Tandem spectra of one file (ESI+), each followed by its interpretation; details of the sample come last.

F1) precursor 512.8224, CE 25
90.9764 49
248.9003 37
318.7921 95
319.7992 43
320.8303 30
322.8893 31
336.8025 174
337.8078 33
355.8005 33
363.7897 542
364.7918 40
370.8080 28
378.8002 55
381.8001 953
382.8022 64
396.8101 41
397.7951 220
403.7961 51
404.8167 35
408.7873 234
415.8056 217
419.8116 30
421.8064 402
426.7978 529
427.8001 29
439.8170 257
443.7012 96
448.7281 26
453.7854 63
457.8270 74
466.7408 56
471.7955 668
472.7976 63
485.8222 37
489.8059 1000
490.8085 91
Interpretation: Reads as inorganic or metal-containing ion.

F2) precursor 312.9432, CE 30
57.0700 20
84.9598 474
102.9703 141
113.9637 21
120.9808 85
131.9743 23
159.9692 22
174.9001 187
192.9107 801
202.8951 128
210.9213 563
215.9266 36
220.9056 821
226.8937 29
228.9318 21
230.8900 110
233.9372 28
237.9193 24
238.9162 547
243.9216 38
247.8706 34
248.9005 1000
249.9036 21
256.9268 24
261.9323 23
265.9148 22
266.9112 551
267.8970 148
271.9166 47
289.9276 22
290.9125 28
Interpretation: Reads as inorganic or metal-containing ion.

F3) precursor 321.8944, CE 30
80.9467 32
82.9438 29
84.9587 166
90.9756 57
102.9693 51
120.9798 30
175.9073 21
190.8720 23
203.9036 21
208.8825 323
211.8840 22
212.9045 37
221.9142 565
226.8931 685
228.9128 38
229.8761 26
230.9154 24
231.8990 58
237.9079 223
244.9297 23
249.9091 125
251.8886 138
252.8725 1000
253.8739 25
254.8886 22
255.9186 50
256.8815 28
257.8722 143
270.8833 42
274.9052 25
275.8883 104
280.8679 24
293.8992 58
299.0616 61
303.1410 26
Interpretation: Reads as inorganic or metal-containing ion.

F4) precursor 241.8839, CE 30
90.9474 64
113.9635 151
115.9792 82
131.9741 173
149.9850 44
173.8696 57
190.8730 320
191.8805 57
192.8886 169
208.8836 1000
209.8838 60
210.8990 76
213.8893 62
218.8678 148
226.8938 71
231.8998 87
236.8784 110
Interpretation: Reads as inorganic or metal-containing ion.

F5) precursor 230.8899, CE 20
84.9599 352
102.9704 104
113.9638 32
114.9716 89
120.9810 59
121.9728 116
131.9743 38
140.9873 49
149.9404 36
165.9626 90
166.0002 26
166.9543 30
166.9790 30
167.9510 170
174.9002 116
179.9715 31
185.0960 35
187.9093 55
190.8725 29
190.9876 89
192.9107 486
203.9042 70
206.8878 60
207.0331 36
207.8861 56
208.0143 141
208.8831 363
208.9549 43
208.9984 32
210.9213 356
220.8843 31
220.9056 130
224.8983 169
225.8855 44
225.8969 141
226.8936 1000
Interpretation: Reads as inorganic or metal-containing ion.

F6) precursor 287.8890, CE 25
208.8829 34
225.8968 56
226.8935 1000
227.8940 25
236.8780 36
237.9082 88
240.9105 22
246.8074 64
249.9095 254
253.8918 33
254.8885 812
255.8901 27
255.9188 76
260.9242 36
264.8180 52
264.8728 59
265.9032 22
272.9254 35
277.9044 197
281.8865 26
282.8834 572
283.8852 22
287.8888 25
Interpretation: Reads as inorganic or metal-containing ion.

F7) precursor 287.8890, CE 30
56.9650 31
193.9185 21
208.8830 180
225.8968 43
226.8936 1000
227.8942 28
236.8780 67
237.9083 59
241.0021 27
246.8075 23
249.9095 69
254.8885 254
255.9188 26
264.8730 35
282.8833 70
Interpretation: Reads as inorganic or metal-containing ion.

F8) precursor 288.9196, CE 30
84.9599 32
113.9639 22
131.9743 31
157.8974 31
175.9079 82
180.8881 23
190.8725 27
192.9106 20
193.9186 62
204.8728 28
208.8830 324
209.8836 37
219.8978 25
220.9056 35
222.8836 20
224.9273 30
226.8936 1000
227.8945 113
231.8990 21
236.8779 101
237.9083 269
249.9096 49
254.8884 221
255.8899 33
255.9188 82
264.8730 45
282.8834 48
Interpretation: Reads as inorganic or metal-containing ion.

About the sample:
Source given for the study: Homo sapiens
Dataset: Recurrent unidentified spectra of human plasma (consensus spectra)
